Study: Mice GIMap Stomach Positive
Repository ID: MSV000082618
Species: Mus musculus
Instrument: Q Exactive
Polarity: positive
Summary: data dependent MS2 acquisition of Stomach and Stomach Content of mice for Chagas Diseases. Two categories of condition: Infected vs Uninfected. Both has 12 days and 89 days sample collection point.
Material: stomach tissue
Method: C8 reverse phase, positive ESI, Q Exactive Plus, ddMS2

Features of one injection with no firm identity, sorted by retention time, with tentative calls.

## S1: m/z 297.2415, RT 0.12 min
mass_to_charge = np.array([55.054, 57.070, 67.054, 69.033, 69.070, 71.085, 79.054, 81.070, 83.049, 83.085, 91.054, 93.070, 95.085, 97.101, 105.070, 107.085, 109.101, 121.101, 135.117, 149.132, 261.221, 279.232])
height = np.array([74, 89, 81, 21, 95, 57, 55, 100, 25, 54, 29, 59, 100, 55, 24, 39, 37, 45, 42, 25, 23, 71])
ion = ["C4H7+", "C4H9+", "C5H7+", "C4H5O+", "C5H9+", "C5H11+", "C6H7+", "C6H9+", "C5H7O+", "C6H11+", "C7H7+", "C7H9+", "C7H11+", "C7H13+", "C8H9+", "C8H11+", "C8H13+", "C9H13+", "C10H15+", "C11H17+", "C18H29O+ (2 H2O lost)", "C18H31O2+ (H2O lost)"]
Identity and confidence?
Tentatively the lipid FA 18:1;O2 (C18H34O4, [M+H-H2O]+). (p = 0.53)

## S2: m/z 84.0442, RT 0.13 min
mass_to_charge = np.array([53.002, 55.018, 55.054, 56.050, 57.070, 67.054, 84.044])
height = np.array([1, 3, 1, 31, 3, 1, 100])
ion = ["", "C3H3O+ (CH3N lost)", "", "C3H6N+ (CO lost)", "", "", "precursor"]
Which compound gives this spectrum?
Likely formula C4H5NO ([M+H]+, ion C4H6NO+). (p = 0.83)

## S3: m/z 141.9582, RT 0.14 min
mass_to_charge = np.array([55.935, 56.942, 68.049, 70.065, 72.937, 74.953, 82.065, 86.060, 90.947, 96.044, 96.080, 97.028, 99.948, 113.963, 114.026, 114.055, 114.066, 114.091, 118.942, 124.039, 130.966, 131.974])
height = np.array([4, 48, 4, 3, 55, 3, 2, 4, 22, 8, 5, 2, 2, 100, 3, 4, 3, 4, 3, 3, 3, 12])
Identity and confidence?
Likely inorganic or metal-containing ion. (p = 0.80)

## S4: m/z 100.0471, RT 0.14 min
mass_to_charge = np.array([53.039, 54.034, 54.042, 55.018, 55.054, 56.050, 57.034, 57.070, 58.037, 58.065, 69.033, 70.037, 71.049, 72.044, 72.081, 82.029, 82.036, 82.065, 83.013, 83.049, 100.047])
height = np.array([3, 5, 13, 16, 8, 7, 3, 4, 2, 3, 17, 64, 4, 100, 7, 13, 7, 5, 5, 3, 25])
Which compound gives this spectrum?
Best ion formula, uncertain: C5H7O2+. What was isolated is the M+1 isotope of that ion.

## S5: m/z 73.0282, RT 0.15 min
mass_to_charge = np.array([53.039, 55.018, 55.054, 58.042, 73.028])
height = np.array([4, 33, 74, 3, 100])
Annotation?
Likely formula C3H4O2 ([M+H]+, ion C3H5O2+).

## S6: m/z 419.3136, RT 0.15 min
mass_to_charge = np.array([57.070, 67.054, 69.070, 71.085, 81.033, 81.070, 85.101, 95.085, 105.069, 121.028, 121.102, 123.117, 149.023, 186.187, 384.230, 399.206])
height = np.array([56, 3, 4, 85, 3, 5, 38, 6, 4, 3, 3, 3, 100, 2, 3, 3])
ion = ["C4H9+", "", "", "C5H11+", "", "C6H9+", "C6H13+", "C7H11+", "", "", "", "", "C8H5O3+", "", "", ""]
Best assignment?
Likely formula C26H42O4 ([M+H]+, ion C26H43O4+). (p = 0.97).
Candidates for C26H42O4 [M+H]+, with the chance of each: Diisononyl phthalate, CC(C)CCCCCCOC(=O)c1ccccc1C(=O)OCCCCCCC(C)C (0.30); Bis(3,5,5-trimethylhexyl) phthalate, CC(CCOC(=O)c1ccccc1C(=O)OCCC(C)CC(C)(C)C)CC(C)(C)C (0.05); bis(2,4-dimethylheptyl) benzene-1,2-dicarboxylate, CCCC(C)CC(C)COC(=O)c1ccccc1C(=O)OCC(C)CC(C)CCC (0.03); other (0.62)

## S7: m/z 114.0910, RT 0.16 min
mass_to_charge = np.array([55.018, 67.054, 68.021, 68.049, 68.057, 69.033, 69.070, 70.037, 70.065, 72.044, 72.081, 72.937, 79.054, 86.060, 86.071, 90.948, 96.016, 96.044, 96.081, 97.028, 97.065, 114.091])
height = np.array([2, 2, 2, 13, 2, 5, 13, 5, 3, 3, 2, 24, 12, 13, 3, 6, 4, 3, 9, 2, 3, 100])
ion = ["C3H3O+ (C3H9N lost)", "C5H7+ (CH5NO lost)", "", "C4H6N+ (C2H6O lost)", "", "C4H5O+ (C2H7N lost)", "C5H9+ (CH3NO lost)", "", "C4H8N+ (C2H4O lost)", "C3H6NO+ (C3H6 lost)", "C4H10N+ (C2H2O lost)", "", "C6H7+ (H2O + NH3 lost)", "C4H8NO+ (C2H4 lost)", "", "", "", "", "C6H10N+ (H2O lost)", "", "C6H9O+ (NH3 lost)", "precursor"]
Annotation?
[M+H]+ of C6H11NO; best candidate, uncertain: Caprolactam, OC1=NCCCCC1. (p = 0.53).
Candidates, with the chance of each: Caprolactam, OC1=NCCCCC1 as [M+H]+ (0.53); Aminocaproic acid, NCCCCCC(=O)O as [M+H-H2O]+ (0.04); other (0.43)

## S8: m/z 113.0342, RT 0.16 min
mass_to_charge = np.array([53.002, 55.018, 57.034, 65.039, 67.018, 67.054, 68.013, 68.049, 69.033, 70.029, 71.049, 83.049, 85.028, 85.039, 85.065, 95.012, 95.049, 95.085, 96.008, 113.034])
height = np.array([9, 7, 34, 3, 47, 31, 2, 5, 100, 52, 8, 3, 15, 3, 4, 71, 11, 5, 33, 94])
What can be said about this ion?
[M+H]+ of C4H4N2O2; best candidate, uncertain: Uracil, O=c1cc[nH]c(=O)[nH]1.

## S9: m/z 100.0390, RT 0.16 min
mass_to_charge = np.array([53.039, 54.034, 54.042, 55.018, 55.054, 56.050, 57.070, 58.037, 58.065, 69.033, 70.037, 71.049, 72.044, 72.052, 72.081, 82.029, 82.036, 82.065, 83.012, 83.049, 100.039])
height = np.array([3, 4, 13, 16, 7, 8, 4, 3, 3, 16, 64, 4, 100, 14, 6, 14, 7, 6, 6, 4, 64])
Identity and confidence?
Losses from the precursor: H2O to 82.029, CO to 72.044, CH3NO to 55.018. Low-mass fragments fit 83.012 C4H3O2+, 82.029 C4H4NO+, 72.044 C3H6NO+, 69.033 C4H5O+, 56.050 C3H6N+, 55.018 C3H3O+.

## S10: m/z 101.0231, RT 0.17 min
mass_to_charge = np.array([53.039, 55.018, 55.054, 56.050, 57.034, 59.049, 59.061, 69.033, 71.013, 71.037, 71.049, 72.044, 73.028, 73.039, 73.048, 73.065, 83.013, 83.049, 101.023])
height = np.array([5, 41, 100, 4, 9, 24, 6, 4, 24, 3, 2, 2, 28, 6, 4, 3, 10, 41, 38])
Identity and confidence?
The ion is C4H5O3+.

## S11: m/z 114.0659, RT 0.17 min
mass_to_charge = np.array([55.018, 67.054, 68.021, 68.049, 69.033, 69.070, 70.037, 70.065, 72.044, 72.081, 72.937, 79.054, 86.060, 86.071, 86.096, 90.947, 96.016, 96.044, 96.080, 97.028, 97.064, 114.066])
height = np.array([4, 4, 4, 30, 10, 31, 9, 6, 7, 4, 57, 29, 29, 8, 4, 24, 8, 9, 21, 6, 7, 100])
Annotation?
Best ion formula, uncertain: C4H8N3O+.

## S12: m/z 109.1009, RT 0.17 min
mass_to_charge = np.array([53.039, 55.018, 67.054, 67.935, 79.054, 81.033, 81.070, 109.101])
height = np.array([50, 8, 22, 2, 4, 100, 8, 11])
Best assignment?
The ion is C8H13+.

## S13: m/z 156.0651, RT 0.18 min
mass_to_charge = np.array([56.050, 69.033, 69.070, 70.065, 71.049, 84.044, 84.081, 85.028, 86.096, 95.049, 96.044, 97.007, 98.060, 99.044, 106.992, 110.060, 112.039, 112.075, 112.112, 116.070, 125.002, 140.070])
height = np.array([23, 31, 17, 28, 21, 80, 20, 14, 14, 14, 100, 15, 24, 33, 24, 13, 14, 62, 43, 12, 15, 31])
ion = ["C3H6N+", "C4H5O+ (C3H5NO2 lost)", "C5H9+ (C2HNO3 lost)", "C4H8N+ (C3H2O3 lost)", "C4H7O+ (C3H3NO2 lost)", "C4H6NO+ (C3H4O2 lost)", "C5H10N+ (C2O3 lost)", "C4H5O2+ (C3H5NO lost)", "", "C6H7O+ (CH3NO2 lost)", "C5H6NO+ (C2H4O2 lost)", "", "C5H8NO+ (C2H2O2 lost)", "C5H7O2+ (C2H3NO lost)", "", "C6H8NO+ (CH2O2 lost)", "C5H6NO2+ (C2H4O lost)", "C6H10NO+ (CO2 lost)", "", "", "", ""]
Which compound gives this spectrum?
[M+H]+ of C7H9NO3; best candidate, uncertain: allomethadione, C=CCN1C(=O)OC(C)C1=O. (p = 0.69).
Candidates for C7H9NO3 [M+H]+, with the chance of each: allomethadione, C=CCN1C(=O)OC(C)C1=O (0.69); other (0.31)

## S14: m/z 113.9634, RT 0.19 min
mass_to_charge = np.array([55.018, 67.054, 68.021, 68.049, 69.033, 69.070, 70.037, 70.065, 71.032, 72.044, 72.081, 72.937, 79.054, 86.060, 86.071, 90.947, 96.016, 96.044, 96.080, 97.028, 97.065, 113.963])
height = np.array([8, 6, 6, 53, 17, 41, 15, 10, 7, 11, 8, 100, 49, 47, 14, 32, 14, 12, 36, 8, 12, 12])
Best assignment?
Reads as iron adduct ion (FeC2H4NO+). (p = 0.97)

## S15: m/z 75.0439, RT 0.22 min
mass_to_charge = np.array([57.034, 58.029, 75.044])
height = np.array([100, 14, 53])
ion = ["C3H5O+ (H2O lost)", "", "precursor"]
Annotation?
Likely formula C3H6O2 ([M+H]+, ion C3H7O2+). (p = 0.98).
Candidates, with the chance of each: propionate, CCC(=O)O as [M+H]+ (0.21); Reuterin, O=CCCO as [M+H]+ (0.13); Hydroxyacetone, CC(=O)CO as [M+H]+ (0.11); Glycerol, OCC(O)CO as [M+H-H2O]+ (0.05); other (0.50)

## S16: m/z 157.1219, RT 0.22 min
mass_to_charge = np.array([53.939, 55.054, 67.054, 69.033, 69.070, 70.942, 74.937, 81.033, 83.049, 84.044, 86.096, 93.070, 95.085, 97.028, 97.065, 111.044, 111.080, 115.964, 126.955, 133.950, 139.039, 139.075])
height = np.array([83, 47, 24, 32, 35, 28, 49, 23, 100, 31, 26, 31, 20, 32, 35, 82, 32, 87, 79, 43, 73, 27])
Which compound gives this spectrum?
Losses from the precursor: C2H6O to 111.080. Low-mass fragments fit 111.080 C7H11O+, 97.065 C6H9O+, 95.085 C7H11+, 86.096 C5H12N+, 84.044 C4H6NO+, 83.049 C5H7O+, 69.070 C5H9+, 69.033 C4H5O+, 67.054 C5H7+, 55.054 C4H7+.

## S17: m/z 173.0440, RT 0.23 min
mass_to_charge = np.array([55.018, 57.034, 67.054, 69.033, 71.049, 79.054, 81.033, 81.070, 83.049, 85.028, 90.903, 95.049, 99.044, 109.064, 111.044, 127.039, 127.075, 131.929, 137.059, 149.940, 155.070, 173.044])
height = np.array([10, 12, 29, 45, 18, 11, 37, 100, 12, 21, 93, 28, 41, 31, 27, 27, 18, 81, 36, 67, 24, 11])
ion = ["C3H3O+", "C3H5O+", "C5H7+", "C4H5O+", "C4H7O+", "", "C5H5O+ (C2H4O4 lost)", "", "C5H7O+ (C2H2O4 lost)", "C4H5O2+ (C3H4O3 lost)", "", "C6H7O+ (CH2O4 lost)", "C5H7O2+ (C2H2O3 lost)", "", "C6H7O2+ (CH2O3 lost)", "C6H7O3+ (CH2O2 lost)", "", "", "", "", "", "precursor"]
Best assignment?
The ion is C7H9O5+. A better scan would help confirm this. (p = 0.92)

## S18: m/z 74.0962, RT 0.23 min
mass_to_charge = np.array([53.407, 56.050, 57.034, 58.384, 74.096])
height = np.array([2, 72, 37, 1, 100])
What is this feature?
The ion is C4H12N+.

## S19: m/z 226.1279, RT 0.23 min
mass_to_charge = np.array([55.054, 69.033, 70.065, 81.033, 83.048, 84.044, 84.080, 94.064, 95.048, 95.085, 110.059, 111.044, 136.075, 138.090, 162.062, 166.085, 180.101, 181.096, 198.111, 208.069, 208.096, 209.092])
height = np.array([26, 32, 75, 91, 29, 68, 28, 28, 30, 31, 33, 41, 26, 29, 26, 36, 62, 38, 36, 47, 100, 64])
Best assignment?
Low-mass fragments fit 70.065 C4H8N+.

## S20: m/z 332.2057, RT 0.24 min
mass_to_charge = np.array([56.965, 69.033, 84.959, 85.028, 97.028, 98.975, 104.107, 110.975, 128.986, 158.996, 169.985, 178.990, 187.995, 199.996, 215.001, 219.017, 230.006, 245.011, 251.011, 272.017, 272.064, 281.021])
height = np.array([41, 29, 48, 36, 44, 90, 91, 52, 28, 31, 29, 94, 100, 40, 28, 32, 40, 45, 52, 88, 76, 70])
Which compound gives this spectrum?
Reads as calcium adduct ion (CaC11H33N4O3Na+). (p = 0.53)

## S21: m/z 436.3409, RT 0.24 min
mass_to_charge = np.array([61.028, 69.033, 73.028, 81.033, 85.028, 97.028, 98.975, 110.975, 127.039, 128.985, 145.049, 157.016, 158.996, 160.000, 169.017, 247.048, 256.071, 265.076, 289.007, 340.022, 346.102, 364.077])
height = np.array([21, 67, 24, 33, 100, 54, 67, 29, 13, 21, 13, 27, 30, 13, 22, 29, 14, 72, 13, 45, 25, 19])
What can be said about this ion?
Low-mass fragments fit 127.039 C6H7O3+, 97.028 C5H5O2+, 85.028 C4H5O2+, 81.033 C5H5O+, 73.028 C3H5O2+, 69.033 C4H5O+, 61.028 C2H5O2+.

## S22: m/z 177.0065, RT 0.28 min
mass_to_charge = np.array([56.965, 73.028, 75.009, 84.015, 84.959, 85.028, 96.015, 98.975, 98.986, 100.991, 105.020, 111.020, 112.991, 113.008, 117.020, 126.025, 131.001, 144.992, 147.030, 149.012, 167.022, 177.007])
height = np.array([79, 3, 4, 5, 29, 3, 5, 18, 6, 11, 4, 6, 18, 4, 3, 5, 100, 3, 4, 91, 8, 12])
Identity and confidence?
Likely metal adduct ion. (p = 0.73)
